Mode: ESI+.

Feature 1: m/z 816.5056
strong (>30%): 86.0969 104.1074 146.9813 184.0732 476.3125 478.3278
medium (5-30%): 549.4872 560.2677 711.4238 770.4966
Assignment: By mass alone: 104.1074 C5H14NO+, 86.0969 C5H12N+. Possible markers: 104.1074 (choline). No confident formula. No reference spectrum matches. tR 64.5 min.

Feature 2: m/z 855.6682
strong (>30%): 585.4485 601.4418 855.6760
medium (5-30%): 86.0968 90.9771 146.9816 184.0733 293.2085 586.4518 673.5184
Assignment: By mass alone: 86.0968 C5H12N+. No confident formula. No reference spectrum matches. tR 68.5 min.

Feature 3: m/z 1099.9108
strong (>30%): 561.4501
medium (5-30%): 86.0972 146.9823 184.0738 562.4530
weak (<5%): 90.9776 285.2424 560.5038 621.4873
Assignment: Ion formula C66H124NaO10+; adduct and structure open. This ion alone may not settle the call. Some main peaks are unassigned, so the spectrum may be mixed. tR 65.6 min.

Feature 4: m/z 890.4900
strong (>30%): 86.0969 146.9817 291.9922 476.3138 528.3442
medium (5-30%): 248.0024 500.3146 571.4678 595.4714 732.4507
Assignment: By mass alone: 86.0969 C5H12N+. No confident formula. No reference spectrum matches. tR 64.2 min.

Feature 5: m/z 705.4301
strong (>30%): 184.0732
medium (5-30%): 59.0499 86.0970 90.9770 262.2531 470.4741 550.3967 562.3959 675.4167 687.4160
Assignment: By mass alone: 86.0970 C5H12N+, 59.0499 C3H7O+. Tentative formulas, best first: C38H61N2O10+ (score 0.18, explains 77%). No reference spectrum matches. tR 66.2 min.

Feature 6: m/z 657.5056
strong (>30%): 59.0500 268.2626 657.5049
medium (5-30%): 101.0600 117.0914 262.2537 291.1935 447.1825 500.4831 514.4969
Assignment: By mass alone: 117.0914 C6H13O2+, 101.0600 C5H9O2+. No confident formula. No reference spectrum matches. tR 64.7 min.

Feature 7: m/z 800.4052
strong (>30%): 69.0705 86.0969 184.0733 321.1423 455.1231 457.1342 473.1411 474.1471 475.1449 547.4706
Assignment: By mass alone: 86.0969 C5H12N+, 69.0705 C5H9+. No confident formula. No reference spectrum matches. tR 63.8 min.

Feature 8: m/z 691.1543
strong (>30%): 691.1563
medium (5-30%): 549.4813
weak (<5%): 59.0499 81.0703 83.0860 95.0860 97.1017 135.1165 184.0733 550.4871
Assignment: By mass alone: 97.1017 C7H13+, 95.0860 C7H11+, 83.0860 C6H11+, 81.0703 C6H9+, 59.0499 C3H7O+. No confident formula. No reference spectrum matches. tR 66.0 min.

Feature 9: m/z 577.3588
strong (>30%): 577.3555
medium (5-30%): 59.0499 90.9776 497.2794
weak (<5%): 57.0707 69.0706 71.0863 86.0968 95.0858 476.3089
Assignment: By mass alone: 95.0858 C7H11+, 86.0968 C5H12N+, 71.0863 C5H11+, 69.0706 C5H9+, 59.0499 C3H7O+. No confident formula. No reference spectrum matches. tR 65.3 min.

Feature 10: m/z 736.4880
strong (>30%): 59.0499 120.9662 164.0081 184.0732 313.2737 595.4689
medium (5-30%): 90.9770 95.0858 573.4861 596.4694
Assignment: Ion formula C39H72NNaO8P+; adduct and structure open. Likely class: Glycerophospholipids. tR 68.6 min.
Fragment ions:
- 59.0499 C3H7O+
- 95.0858 C7H11+
- 164.0081 C2H8NNaO4P+
- 313.2737 C19H37O3+
- 573.4861 C35H66NaO4+ (loss of C4H6NO4P)

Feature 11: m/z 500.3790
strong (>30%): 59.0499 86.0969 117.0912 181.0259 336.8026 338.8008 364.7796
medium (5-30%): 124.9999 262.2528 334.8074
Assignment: Best ion formula, uncertain: C24H54NO9+. tR 64.5 min.
Fragment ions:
- 59.0499 C3H7O+
- 117.0912 C6H13O2+
- 262.2528 C18H32N+

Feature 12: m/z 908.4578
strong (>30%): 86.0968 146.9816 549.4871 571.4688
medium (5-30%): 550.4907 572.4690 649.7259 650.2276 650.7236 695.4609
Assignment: By mass alone: 86.0968 C5H12N+. No confident formula. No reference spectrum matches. tR 64.7 min.

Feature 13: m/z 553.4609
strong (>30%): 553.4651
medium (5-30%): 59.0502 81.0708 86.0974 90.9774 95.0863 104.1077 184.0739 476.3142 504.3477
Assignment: By mass alone: 104.1077 C5H14NO+, 95.0863 C7H11+. Possible markers: 104.1077 (choline). No confident formula. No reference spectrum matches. tR 65.7 min.

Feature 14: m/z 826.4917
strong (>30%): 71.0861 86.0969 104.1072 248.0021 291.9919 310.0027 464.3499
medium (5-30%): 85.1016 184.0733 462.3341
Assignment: Best ion formula, uncertain: C40H64N11O8+. This spectrum alone may not be enough to confirm it. tR 67.5 min.
Chance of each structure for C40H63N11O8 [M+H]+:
- CC(C)CC1NC(=O)C(C)NC(=O)C(NC(=O)NC(CCCNC(=N)N)C(=O)O)CCCCNC(=O)C(Cc2c[nH]c3ccccc23)NC(=O)C(CC(C)C)N(C)C1=O: 0.31
- not listed: 0.69
Fragment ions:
- 71.0861 C5H11+
- 85.1016 C6H13+
- 86.0969 C5H12N+
- 104.1072 C5H14NO+
- 184.0733 C9H12O4+•

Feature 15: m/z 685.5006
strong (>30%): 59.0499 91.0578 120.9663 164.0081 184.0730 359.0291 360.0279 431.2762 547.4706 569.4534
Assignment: No confident formula. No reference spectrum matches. tR 67.6 min.

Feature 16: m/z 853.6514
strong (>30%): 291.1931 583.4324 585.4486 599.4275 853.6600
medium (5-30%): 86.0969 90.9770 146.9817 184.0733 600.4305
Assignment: By mass alone: 86.0969 C5H12N+. No confident formula. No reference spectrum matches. tR 69.1 min.

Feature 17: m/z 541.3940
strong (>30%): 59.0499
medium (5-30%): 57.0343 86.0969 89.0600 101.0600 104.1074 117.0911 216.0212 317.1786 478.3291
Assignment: By mass alone: 117.0911 C6H13O2+, 104.1074 C5H14NO+, 101.0600 C5H9O2+, 89.0600 C4H9O2+, 86.0969 C5H12N+, 59.0499 C3H7O+, 57.0343 C3H5O+. Possible markers: 104.1074 (choline). No confident formula. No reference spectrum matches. tR 64.1 min.

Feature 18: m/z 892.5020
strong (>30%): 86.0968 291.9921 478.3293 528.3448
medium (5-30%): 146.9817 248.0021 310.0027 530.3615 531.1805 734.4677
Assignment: By mass alone: 86.0968 C5H12N+. No confident formula. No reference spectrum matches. tR 68.2 min.

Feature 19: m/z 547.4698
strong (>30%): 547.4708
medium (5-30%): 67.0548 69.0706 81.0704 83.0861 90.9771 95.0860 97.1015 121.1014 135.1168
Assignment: By mass alone: 135.1168 C10H15+, 121.1014 C9H13+, 97.1015 C7H13+, 95.0860 C7H11+, 83.0861 C6H11+, 81.0704 C6H9+, 69.0706 C5H9+, 67.0548 C5H7+. No confident formula. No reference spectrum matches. tR 69.3 min.

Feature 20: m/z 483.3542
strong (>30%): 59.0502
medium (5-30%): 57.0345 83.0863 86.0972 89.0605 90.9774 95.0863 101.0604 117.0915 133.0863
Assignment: By mass alone: 133.0863 C6H13O3+, 117.0915 C6H13O2+, 101.0604 C5H9O2+, 95.0863 C7H11+, 89.0605 C4H9O2+, 86.0972 C5H12N+, 83.0863 C6H11+. No confident formula. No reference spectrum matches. tR 65.5 min.

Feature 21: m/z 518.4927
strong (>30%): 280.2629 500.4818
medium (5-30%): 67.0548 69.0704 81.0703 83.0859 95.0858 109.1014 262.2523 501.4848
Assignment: Ion formula C34H64NO2+; adduct and structure open. tR 68.7 min.

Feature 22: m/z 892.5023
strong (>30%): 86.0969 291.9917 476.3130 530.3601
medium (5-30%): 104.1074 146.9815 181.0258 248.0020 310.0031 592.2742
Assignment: By mass alone: 104.1074 C5H14NO+, 86.0969 C5H12N+. Possible markers: 104.1074 (choline). No confident formula. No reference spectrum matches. tR 67.5 min.

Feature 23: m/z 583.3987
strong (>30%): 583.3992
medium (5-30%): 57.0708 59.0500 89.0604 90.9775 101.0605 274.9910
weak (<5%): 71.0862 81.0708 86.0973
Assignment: By mass alone: 101.0605 C5H9O2+, 89.0604 C4H9O2+, 86.0973 C5H12N+, 71.0862 C5H11+. Possible markers: 89.0604 (polyethylene glycol unit). No confident formula. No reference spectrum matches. tR 65.5 min.

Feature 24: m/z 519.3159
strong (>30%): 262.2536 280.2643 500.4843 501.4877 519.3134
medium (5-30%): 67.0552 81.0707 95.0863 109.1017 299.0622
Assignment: By mass alone: 109.1017 C8H13+, 95.0863 C7H11+, 81.0707 C6H9+. No confident formula. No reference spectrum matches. tR 65.5 min.

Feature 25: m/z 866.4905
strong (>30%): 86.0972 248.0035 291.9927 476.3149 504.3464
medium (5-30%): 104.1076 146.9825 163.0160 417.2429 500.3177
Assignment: By mass alone: 104.1076 C5H14NO+, 86.0972 C5H12N+. No confident formula. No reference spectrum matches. tR 65.9 min.

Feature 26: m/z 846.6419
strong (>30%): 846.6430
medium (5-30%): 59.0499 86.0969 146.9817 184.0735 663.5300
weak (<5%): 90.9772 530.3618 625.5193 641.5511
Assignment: By mass alone: 86.0969 C5H12N+, 59.0499 C3H7O+. No confident formula. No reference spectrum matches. tR 69.8 min.

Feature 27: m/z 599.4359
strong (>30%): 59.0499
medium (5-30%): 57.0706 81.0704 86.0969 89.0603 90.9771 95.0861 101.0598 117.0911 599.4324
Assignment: By mass alone: 117.0911 C6H13O2+, 101.0598 C5H9O2+, 95.0861 C7H11+, 89.0603 C4H9O2+, 86.0969 C5H12N+, 81.0704 C6H9+, 59.0499 C3H7O+, 57.0706 C4H9+. No confident formula. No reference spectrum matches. tR 64.5 min.

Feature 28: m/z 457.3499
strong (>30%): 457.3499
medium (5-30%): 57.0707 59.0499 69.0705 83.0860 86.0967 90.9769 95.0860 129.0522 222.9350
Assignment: By mass alone: 95.0860 C7H11+, 86.0967 C5H12N+, 83.0860 C6H11+, 69.0705 C5H9+, 59.0499 C3H7O+, 57.0707 C4H9+. No confident formula. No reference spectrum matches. tR 63.8 min.

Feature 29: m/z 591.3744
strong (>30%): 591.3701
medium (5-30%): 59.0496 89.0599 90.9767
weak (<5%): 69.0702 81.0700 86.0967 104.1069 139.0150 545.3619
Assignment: By mass alone: 104.1069 C5H14NO+, 89.0599 C4H9O2+, 86.0967 C5H12N+, 81.0700 C6H9+, 69.0702 C5H9+, 59.0496 C3H7O+. Possible markers: 104.1069 (choline), 89.0599 (polyethylene glycol unit). No confident formula. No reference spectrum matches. tR 66.0 min.

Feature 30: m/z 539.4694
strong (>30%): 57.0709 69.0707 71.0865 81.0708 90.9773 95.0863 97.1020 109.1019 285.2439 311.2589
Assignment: By mass alone: 109.1019 C8H13+, 97.1020 C7H13+, 95.0863 C7H11+. No confident formula. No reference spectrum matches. tR 65.6 min.

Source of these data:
Species: Bathymodiolus azoricus
Mass spectrometer: Q Exactive
Preparation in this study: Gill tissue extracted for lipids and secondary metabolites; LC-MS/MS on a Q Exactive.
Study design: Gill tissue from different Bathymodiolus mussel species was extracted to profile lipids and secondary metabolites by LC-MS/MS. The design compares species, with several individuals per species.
Material: gill tissue
Project: Bathymodiolus comp
